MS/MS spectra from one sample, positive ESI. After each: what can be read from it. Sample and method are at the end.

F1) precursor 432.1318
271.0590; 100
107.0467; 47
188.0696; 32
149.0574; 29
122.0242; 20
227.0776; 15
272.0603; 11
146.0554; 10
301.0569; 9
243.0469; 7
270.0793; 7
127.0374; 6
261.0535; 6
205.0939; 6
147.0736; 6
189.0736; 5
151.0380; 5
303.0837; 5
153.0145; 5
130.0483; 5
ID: Unknown. Eluted at 60 s.

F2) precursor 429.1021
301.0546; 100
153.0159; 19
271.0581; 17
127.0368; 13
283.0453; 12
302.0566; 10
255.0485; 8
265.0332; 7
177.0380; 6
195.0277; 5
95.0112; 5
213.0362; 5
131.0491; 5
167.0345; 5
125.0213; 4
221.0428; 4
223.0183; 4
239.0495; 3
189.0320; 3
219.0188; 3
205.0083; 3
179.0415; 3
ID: Formula candidates: C19H17N4O8+ 0.10. Precursor loses C6H10O4 to 283.0453. Eluted at 68 s.

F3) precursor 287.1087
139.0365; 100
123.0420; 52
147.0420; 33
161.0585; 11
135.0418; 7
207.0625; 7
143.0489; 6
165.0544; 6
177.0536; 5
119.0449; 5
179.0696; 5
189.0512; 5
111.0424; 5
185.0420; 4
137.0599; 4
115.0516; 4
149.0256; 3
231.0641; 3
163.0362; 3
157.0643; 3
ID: Formula candidates: C11H20NaO7+ 0.19; C13H19O7+ 0.13. Eluted at 102 s.

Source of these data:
Source given for the study: food metagenome
Mass spectrometer: maXis
Preparation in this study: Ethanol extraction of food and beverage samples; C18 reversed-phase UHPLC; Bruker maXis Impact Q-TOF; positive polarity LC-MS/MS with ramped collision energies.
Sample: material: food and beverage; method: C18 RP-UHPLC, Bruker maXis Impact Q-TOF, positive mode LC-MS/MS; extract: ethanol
Study: Global Foodomics dataset 3500
